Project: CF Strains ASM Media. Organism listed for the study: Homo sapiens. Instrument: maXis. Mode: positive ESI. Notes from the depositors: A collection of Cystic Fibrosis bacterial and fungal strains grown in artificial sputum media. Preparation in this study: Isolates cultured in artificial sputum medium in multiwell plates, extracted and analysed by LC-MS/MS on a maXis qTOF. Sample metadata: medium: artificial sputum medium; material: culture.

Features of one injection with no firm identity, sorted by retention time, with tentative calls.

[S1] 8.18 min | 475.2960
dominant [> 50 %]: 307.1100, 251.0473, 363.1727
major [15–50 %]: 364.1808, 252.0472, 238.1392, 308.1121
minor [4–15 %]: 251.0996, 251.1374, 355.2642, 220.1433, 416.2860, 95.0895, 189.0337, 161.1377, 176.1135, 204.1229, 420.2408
Best ion formula, uncertain: C28H44O4P+. This scan alone may not settle the call.
Structure candidates for C28H43O4P [M+H]+, most likely first: CC(C)(C)CC(C)(C)c1ccc(OP(=O)(O)Oc2ccc(C(C)(C)CC(C)(C)C)cc2)cc1: 0.14; bis(4-tert-butylphenyl) 2-ethylhexyl phosphate, CCCCC(CC)COP(=O)(Oc1ccc(C(C)(C)C)cc1)Oc1ccc(C(C)(C)C)cc1: 0.14; bis(2,4-ditert-butylphenyl) hydrogen phosphate, CC(C)(C)c1ccc(OP(=O)(O)Oc2ccc(C(C)(C)C)cc2C(C)(C)C)c(C(C)(C)C)c1: 0.05; something else: 0.67
Peak assignments: 307.1100 C16H20O4P+; 363.1727 C20H28O4P+

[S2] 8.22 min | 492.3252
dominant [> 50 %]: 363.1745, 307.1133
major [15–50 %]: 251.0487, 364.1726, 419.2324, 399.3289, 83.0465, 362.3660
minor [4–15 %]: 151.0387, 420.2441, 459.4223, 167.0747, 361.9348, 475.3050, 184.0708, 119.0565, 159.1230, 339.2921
Best ion formula, uncertain: C30H42N3O3+. This scan alone may not settle the call. Some main peaks are unassigned, so the spectrum may be mixed.

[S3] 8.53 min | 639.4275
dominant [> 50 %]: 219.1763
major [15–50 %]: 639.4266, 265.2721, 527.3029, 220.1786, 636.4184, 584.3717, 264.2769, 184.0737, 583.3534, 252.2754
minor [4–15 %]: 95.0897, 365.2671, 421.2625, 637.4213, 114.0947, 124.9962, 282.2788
Best ion formula, uncertain: C39H59O7+. Another ion of the same compound would help confirm this. Some main peaks are unassigned, so the spectrum may be mixed.

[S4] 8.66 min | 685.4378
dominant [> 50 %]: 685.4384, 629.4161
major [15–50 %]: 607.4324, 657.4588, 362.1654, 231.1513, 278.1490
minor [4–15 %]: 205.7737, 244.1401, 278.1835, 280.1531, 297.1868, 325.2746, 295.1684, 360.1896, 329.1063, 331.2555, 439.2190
Best ion formula, uncertain: C42H63NaO4P+. Another ion of the same compound would help confirm this.

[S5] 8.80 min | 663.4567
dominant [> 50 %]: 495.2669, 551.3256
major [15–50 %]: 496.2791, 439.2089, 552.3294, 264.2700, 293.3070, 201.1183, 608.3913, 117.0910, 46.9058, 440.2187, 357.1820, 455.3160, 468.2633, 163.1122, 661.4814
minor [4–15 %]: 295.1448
Ion formula C42H64O4P+; adduct and structure open. This scan alone may not settle the call.

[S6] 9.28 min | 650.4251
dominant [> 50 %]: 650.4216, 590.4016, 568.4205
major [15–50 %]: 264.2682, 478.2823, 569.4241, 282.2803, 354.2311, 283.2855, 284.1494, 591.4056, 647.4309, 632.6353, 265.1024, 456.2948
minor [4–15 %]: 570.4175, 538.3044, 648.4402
Best ion formula, uncertain: C36H60NO9+.
Peak assignments: 264.2682 C18H34N+; 265.1024 C21H13+; 282.2803 C18H36NO+; 284.1494 C14H22NO5+; 456.2948 C24H42NO7+; 478.2823 C26H40NO7+; 538.3044 C28H44NO9+; 568.4205 C32H58NO7+; 570.4175 C35H56NO5+; 590.4016 C34H56NO7+; 650.4216 C36H60NO9+ (precursor)

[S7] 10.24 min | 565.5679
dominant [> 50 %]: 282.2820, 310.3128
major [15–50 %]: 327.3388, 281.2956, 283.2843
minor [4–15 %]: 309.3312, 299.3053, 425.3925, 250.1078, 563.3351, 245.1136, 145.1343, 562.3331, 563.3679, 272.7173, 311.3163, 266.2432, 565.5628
Ion formula C36H73N2O2+; adduct and structure open. Likely class: Fatty Acyls. This scan alone may not settle the call.
Peak assignments: 145.1343 C7H17N2O+; 281.2956 C18H37N2+; 299.3053 C18H39N2O+; 310.3128 C20H40NO+; 327.3388 C20H43N2O+; 565.5628 C36H73N2O2+ (precursor)

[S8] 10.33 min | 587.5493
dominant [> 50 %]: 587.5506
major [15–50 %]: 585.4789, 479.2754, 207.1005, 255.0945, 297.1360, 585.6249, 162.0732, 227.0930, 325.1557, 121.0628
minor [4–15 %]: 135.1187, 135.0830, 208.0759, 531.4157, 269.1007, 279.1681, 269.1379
Ion formula C36H72N2NaO2+; adduct and structure open. Another ion of the same compound would help confirm this. Some main peaks are unassigned, so the spectrum may be mixed.

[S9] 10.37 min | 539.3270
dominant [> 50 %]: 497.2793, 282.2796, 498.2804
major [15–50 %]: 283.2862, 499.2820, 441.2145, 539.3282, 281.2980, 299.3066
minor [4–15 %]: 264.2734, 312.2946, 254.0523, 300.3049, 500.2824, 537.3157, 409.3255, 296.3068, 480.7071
Best ion formula, uncertain: C31H49NaO4P+. Another ion of the same compound would help confirm this. Some main peaks are unassigned, so the spectrum may be mixed.

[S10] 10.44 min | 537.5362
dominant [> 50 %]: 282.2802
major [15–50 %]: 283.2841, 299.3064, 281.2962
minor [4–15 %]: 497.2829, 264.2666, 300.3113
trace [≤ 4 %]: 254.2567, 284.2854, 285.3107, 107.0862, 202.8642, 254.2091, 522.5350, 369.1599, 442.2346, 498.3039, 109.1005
Tentatively N-[2-(hexadecanoylamino)ethyl]hexadecanamide, CCCCCCCCCCCCCCCC(=O)NCCNC(=O)CCCCCCCCCCCCCCC or a related isomer (C34H68N2O2, [M+H]+). This scan alone may not settle the call.
Structure candidates for C34H68N2O2 [M+H]+, most likely first: N-[2-(hexadecanoylamino)ethyl]hexadecanamide, CCCCCCCCCCCCCCCC(=O)NCCNC(=O)CCCCCCCCCCCCCCC: 0.55; 2-hexyl-N-[2-(2-hexyldecanoylamino)ethyl]decanamide, CCCCCCCCC(CCCCCC)C(=O)NCCNC(=O)C(CCCCCC)CCCCCCCC: 0.03; something else: 0.42
Peak assignments: 264.2666 C18H34N+; 281.2962 C18H37N2+; 282.2802 C18H36NO+; 299.3064 C18H39N2O+

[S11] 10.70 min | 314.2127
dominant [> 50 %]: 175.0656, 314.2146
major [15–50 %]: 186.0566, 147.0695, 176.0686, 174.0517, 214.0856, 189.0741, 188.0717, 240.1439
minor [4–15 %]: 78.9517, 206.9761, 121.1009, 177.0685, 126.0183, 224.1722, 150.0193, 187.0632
Fragments with one fitting formula: 121.1009 C9H13+. No confident formula. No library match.

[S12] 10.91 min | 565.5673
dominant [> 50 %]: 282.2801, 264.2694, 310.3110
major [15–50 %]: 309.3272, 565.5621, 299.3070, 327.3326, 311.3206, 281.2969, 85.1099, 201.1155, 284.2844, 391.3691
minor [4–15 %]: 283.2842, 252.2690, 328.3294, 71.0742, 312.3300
Best ion formula, uncertain: C36H73N2O2+. This scan alone may not settle the call.
Structure candidates for C36H72N2O2 [M+H]+, most likely first: N-[2-(hexadecanoylamino)ethyl]octadecanamide, CCCCCCCCCCCCCCCCCC(=O)NCCNC(=O)CCCCCCCCCCCCCCC: 0.13; N-[4-(hexadecanoylamino)butyl]hexadecanamide, CCCCCCCCCCCCCCCC(=O)NCCCCNC(=O)CCCCCCCCCCCCCCC: 0.13; something else: 0.74
Peak assignments: 252.2690 C17H34N+; 264.2694 C18H34N+; 281.2969 C18H37N2+; 282.2801 C18H36NO+; 299.3070 C18H39N2O+; 309.3272 C20H41N2+; 310.3110 C20H40NO+; 565.5621 C36H73N2O2+ (precursor)

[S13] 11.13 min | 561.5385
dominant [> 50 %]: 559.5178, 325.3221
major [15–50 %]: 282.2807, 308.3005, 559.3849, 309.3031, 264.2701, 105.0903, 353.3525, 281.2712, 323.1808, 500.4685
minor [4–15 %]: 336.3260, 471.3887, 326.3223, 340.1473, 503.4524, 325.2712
Fragments with one fitting formula: 105.0903 C5H13O2+. Ranked ion formulas (unconfirmed): C36H69N2O2+ 0.10. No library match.

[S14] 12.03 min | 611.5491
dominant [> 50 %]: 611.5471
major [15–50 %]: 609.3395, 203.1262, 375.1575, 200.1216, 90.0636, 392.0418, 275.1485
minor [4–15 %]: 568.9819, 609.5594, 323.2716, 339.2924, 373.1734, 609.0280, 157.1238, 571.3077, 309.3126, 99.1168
Best ion formula, uncertain: C38H72N2NaO2+. Another ion of the same compound would help confirm this.

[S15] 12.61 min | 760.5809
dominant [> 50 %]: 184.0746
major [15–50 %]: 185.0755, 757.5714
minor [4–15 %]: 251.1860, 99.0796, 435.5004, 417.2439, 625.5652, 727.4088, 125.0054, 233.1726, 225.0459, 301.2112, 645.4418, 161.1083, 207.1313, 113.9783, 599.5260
Tentatively the lipid PC 34:1 (C42H82NO8P, [M+H]+).
Peak assignments: 99.0796 C6H11O+; 251.1860 C12H27O5+; 625.5652 C39H78O3P+
